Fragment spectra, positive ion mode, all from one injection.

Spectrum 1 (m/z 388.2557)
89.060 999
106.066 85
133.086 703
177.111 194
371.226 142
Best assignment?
[M+NH4]+ of C16H34O9, probably Octaethylene glycol, OCCOCCOCCOCCOCCOCCOCCOCCO. Estimated probability 0.90. Observed at 173 s.
Peak formulas, by exact mass: 89.060 = C4H9O2+ (*CCOCCO) | 133.086 = C6H13O3+ (*CCOCCOCCO) | 177.111 = C8H17O4+ (*CCOCCOCCOCCO) | 371.226 = C16H35O9+ (NH3 lost)
Structure candidates for C16H34O9 [M+NH4]+, most likely first: 90% Octaethylene glycol, OCCOCCOCCOCCOCCOCCOCCOCCO | 10% none of these

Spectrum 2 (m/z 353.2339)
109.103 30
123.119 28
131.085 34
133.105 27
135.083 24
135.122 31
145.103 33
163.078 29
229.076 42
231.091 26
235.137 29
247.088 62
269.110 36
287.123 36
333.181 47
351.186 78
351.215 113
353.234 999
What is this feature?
Ion formula C20H33O5+; adduct and structure open. This scan alone may not settle the call. Observed at 279 s.

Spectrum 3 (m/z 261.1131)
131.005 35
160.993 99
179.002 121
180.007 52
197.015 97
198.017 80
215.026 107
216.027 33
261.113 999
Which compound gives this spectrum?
Tentative composition C13H18NaO4+. This ion alone may not settle the call. Observed at 277 s.

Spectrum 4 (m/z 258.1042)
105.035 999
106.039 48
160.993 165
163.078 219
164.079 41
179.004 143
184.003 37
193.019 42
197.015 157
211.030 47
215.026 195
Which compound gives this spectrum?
Reads as calcium adduct ion (CaC10H20NO4+). Estimated probability 0.52. Observed at 272 s.

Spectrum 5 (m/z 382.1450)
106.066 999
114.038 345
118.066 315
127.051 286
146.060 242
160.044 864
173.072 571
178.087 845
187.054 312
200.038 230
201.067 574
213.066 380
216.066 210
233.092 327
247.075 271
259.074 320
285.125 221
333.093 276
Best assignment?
C17H24N3O5S+; most likely C17H23N3O5S as [M+H]+. No structure assigned. Likely class: Carboxylic acids and derivatives. This scan alone may not settle the call. Estimated probability 0.75. Observed at 185 s.
Peak formulas, by exact mass: 106.066 = C7H8N+ | 114.038 = C5H8NS+ | 118.066 = C8H8N+ | 127.051 = C5H7N2O2+ | 146.060 = C9H8NO+ | 160.044 = C6H10NO2S+ | 173.072 = C10H9N2O+ | 178.087 = C10H12NO2+ | 200.038 = C8H10NO3S+ | 201.067 = C11H9N2O2+ | 213.066 = C12H9N2O2+ | 233.092 = C12H13N2O3+ | 333.093 = C16H17N2O4S+ (CH7NO lost)
Structure candidates for C17H23N3O5S [M+H]+, most likely first: 11% COC(=O)C(NC(=O)C(N)c1ccccc1)C1NC(C(=O)O)C(C)(C)S1 (in silico) | 89% none of these

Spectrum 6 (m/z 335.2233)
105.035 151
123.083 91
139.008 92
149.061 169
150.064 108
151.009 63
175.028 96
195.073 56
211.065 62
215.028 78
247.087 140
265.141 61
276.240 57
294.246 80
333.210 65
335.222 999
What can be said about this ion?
Ion formula C18H32NaO4+; adduct and structure open. This ion alone may not settle the call. Observed at 352 s.

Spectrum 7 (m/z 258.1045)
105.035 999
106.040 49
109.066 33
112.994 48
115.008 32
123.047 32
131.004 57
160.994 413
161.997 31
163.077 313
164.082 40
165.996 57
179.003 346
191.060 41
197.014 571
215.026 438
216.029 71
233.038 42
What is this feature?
Reads as calcium adduct ion (CaC10H20NO4+). Estimated probability 0.52. Observed at 275 s.

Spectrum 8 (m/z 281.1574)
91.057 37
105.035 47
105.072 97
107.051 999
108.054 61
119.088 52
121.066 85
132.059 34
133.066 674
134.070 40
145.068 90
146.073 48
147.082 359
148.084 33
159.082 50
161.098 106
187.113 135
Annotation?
Tentative composition C19H21O2+. Estimated probability 0.70. Observed at 237 s.
Peak formulas, by exact mass: 105.035 = C7H5O+ | 105.072 = C8H9+ | 107.051 = C7H7O+ | 119.088 = C9H11+ | 121.066 = C8H9O+ | 133.066 = C9H9O+ | 147.082 = C10H11O+ | 159.082 = C11H11O+ | 161.098 = C11H13O+ | 187.113 = C13H15O+ (C6H6O lost)

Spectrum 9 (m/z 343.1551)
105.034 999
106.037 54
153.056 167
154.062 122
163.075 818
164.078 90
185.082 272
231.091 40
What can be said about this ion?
Likely Di(propylene glycol) dibenzoate, CC(COCC(C)OC(=O)c1ccccc1)OC(=O)c1ccccc1 or a close isomer (C20H22O5, [M+H]+). Likely class: Benzene and substituted derivatives. Estimated probability 0.81. Observed at 140 s.
Peak formulas, by exact mass: 105.034 = C7H5O+ | 153.056 = C8H9O3+ | 163.075 = C10H11O2+ | 185.082 = C9H13O4+
Structure candidates for C20H22O5 [M+H]+, most likely first: 33% Di(propylene glycol) dibenzoate, CC(COCC(C)OC(=O)c1ccccc1)OC(=O)c1ccccc1 | 11% 2-(2-benzoyloxypropoxy)propyl benzoate, CC(COC(=O)c1ccccc1)OCC(C)OC(=O)c1ccccc1 | 10% 3-(3-benzoyloxypropoxy)propyl benzoate, O=C(OCCCOCCCOC(=O)c1ccccc1)c1ccccc1 | 9% 2-(1-benzoyloxypropan-2-yloxy)propyl benzoate, CC(COC(=O)c1ccccc1)OC(C)COC(=O)c1ccccc1 | 37% none of these

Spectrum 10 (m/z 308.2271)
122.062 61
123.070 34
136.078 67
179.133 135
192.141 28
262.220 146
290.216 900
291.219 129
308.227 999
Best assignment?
Formula candidates: C15H34NO3S+ (71% of fragment height). Neutral losses: H2O to 290.216, CH2O2 to 262.220. Observed at 250 s.

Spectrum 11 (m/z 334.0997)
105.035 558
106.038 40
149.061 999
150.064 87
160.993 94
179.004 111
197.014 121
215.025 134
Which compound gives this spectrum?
No confident match or formula. Observed at 357 s.

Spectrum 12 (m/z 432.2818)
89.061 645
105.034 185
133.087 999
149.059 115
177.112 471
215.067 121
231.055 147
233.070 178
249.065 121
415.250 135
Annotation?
[M+NH4]+ of C18H38O10, probably Nonaethylene glycol, OCCOCCOCCOCCOCCOCCOCCOCCOCCO. Likely class: Organooxygen compounds. Estimated probability 0.85. Observed at 182 s.
Peak formulas, by exact mass: 89.061 = C4H9O2+ (*CCOCCO) | 105.034 = C7H5O+ | 133.087 = C6H13O3+ (*CCOCCOCCO) | 149.059 = C9H9O2+ | 177.112 = C8H17O4+ (*CCOCCOCCOCCO)
Structure candidates for C18H38O10 [M+NH4]+, most likely first: 85% Nonaethylene glycol, OCCOCCOCCOCCOCCOCCOCCOCCOCCO | 15% none of these

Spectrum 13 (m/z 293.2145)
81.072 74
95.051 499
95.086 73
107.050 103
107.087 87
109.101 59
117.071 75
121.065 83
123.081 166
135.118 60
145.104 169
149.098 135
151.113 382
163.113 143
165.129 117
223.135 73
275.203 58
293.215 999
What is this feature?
Ion formula C18H29O3+; adduct and structure open. This scan alone may not settle the call. Estimated probability 0.95. Observed at 372 s.
Peak formulas, by exact mass: 81.072 = C6H9+ | 95.051 = C6H7O+ | 95.086 = C7H11+ | 107.050 = C7H7O+ | 107.087 = C8H11+ | 109.101 = C8H13+ | 117.071 = C9H9+ | 121.065 = C8H9O+ | 123.081 = C8H11O+ | 135.118 = C10H15+ | 149.098 = C10H13O+ | 151.113 = C10H15O+ | 163.113 = C11H15O+ | 165.129 = C11H17O+ | 223.135 = C13H19O3+ (C5H10 lost) | 275.203 = C18H27O2+ (H2O lost) | 293.215 = C18H29O3+ precursor

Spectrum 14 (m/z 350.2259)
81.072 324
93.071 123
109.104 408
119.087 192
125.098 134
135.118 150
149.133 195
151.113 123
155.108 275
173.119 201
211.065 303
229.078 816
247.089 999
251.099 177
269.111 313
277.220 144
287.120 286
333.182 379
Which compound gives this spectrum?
By mass alone: 135.118 C10H15+, 93.071 C7H9+. Observed at 283 s.

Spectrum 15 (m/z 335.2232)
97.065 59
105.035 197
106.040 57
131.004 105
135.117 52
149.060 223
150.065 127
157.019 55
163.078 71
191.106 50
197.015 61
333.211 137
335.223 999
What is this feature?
Tentative composition C20H31O4+. Observed at 334 s.

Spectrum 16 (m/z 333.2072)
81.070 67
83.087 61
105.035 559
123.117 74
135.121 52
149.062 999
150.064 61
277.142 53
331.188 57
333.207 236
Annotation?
Formula candidates: C20H29O4+ (86% of fragment height). The first would be C20H28O4 as [M+H]+. If C20H29O4+: main product ions: 277.142 C16H21O4+, 149.062 C9H9O2+, 123.117 C9H15+, 105.035 C7H5O+, 83.087 C6H11+, 81.070 C6H9+. Observed at 325 s.

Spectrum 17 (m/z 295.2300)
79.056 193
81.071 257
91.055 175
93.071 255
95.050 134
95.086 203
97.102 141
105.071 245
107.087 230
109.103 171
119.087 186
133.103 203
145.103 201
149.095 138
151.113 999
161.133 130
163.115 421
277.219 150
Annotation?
C18H31O3+; most likely C18H30O3 as [M+H]+. No structure assigned. Likely class: Fatty Acyls. Estimated probability 0.89. Observed at 333 s.
Peak formulas, by exact mass: 79.056 = C6H7+ | 81.071 = C6H9+ | 91.055 = C7H7+ | 93.071 = C7H9+ | 95.050 = C6H7O+ | 95.086 = C7H11+ | 97.102 = C7H13+ | 105.071 = C8H9+ | 107.087 = C8H11+ | 109.103 = C8H13+ | 119.087 = C9H11+ | 133.103 = C10H13+ | 145.103 = C11H13+ | 149.095 = C10H13O+ | 151.113 = C10H15O+ | 161.133 = C12H17+ | 277.219 = C18H29O2+ (H2O lost)

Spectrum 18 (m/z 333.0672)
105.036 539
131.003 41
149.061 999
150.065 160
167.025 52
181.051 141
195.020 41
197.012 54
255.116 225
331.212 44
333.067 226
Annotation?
[M+Na]+ of C12H14N4O4S; a weak lead is Sulfadimethoxine, COc1cc(NS(=O)(=O)c2ccc(N)cc2)nc(OC)n1 or something close to it. This ion alone may not settle the call. Estimated probability 0.52. Observed at 234 s.
Peak formulas, by exact mass: 149.061 = C9H9O2+ | 333.067 = C12H14N4NaO4S+ precursor

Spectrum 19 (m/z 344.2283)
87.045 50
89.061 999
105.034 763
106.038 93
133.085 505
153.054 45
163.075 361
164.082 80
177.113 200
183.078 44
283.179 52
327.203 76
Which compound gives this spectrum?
[M+NH4]+ of C14H30O8, probably heptaethylene glycol, OCCOCCOCCOCCOCCOCCOCCO. Likely class: Organooxygen compounds. Estimated probability 0.88. Observed at 160 s.
Peak formulas, by exact mass: 87.045 = C4H7O2+ | 89.061 = C4H9O2+ (*CCOCCO) | 105.034 = C7H5O+ | 133.085 = C6H13O3+ (*CCOCCOCCO) | 153.054 = C8H9O3+ | 163.075 = C10H11O2+ | 177.113 = C8H17O4+ (*CCOCCOCCOCCO) | 283.179 = C12H27O7+ (*OCCOCCOCCOCCOCCOCCO) | 327.203 = C14H31O8+ (NH3 lost)
Structure candidates for C14H30O8 [M+NH4]+, most likely first: 88% heptaethylene glycol, OCCOCCOCCOCCOCCOCCOCCO | 12% none of these

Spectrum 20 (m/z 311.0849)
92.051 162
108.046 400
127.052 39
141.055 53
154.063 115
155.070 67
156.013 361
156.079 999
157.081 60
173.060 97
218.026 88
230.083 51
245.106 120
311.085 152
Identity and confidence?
Tentatively Sulfadimethoxine, COc1cc(NS(=O)(=O)c2ccc(N)cc2)nc(OC)n1 (C12H14N4O4S, [M+H]+). Likely class: Benzene and substituted derivatives. This scan alone may not settle the call. Estimated probability 0.69. Observed at 232 s.
Peak formulas, by exact mass: 92.051 = C6H6N+ | 108.046 = C6H6NO+ | 141.055 = C7H9O3+ | 155.070 = C8H11O3+ | 156.013 = C6H6NO2S+ | 245.106 = C12H13N4O2+ (H2O2S lost) | 311.085 = C12H15N4O4S+ precursor
Structure candidates for C12H14N4O4S [M+H]+, most likely first: 69% Sulfadimethoxine, COc1cc(NS(=O)(=O)c2ccc(N)cc2)nc(OC)n1 | 7% Sulfadoxine, COc1ncnc(NS(=O)(=O)c2ccc(N)cc2)c1OC | 5% sulphamoprine, COc1cc(OC)nc(NS(=O)(=O)c2ccc(N)cc2)n1 | 19% none of these

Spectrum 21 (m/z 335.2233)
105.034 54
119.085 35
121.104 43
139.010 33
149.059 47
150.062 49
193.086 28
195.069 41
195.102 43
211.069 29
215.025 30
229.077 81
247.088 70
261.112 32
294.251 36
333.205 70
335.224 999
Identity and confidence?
Tentative composition C20H31O4+. This scan alone may not settle the call. Observed at 341 s.

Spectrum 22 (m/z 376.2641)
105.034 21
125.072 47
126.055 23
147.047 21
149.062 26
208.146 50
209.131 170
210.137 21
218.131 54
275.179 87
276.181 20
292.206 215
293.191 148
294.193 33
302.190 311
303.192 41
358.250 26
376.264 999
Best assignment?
[M+H]+ of C21H33N3O3, probably CC(C)(C)C(=O)Nc1cc(NC(=O)C(C)(C)C)cc(NC(=O)C(C)(C)C)c1. Likely class: Benzene and substituted derivatives. Estimated probability 0.70. Observed at 335 s.
Peak formulas, by exact mass: 105.034 = C7H5O+ | 125.072 = C6H9N2O+ | 126.055 = C6H8NO2+ | 149.062 = C9H9O2+ | 208.146 = C11H18N3O+ | 209.131 = C11H17N2O2+ | 218.131 = C12H16N3O+ | 275.179 = C16H23N2O2+ (*c1cc(NC(=O)C(C)(C)C)cc(NC(=O)C(C)(C)C)c1) | 302.190 = C17H24N3O2+ (C4H10O lost) | 358.250 = C21H32N3O2+ (H2O lost) | 376.264 = C21H34N3O3+ precursor
Structure candidates for C21H33N3O3 [M+H]+, most likely first: 70% CC(C)(C)C(=O)Nc1cc(NC(=O)C(C)(C)C)cc(NC(=O)C(C)(C)C)c1 | 30% none of these

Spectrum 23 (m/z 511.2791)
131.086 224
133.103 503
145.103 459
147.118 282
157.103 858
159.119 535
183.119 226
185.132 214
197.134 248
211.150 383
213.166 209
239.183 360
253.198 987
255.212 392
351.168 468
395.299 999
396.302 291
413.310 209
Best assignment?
C27H43O7S+; most likely C27H42O7S as [M+H]+. No structure assigned. Likely class: Steroids and steroid derivatives. Estimated probability 0.75. Observed at 272 s.
Peak formulas, by exact mass: 131.086 = C10H11+ | 133.103 = C10H13+ | 145.103 = C11H13+ | 147.118 = C11H15+ | 157.103 = C12H13+ | 185.132 = C14H17+ | 351.168 = C19H27O4S+ | 395.299 = C24H43O2S+ | 413.310 = C27H41O3+ (H2O4S lost)

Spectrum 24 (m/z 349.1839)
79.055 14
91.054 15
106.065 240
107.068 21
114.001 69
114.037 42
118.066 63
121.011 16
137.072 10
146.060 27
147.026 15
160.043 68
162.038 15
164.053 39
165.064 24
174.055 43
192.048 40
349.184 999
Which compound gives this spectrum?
Ion formula C14H30NaO8+; adduct and structure open. This ion alone may not settle the call. Observed at 161 s.

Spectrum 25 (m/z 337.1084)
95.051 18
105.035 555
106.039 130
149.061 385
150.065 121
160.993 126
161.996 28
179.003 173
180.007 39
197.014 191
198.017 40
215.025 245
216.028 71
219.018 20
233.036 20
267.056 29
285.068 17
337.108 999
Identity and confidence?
[M+Na]+ of C18H18O5, probably Diethylene glycol dibenzoate, O=C(OCCOCCOC(=O)c1ccccc1)c1ccccc1. Observed at 357 s.

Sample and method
Species: Homo sapiens
MS platform: maXis
Preparation in this study: Stool swabs extracted in 1:9 water:ethanol overnight at -20 C; milk extracted with methanol (1:4), resuspended in 1:1 methanol:water. C18 UHPLC, Bruker maXis HD qToF, positive mode MS/MS.
Method: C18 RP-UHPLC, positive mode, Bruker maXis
Material: infant stool
Clinical group: preterm infant
Data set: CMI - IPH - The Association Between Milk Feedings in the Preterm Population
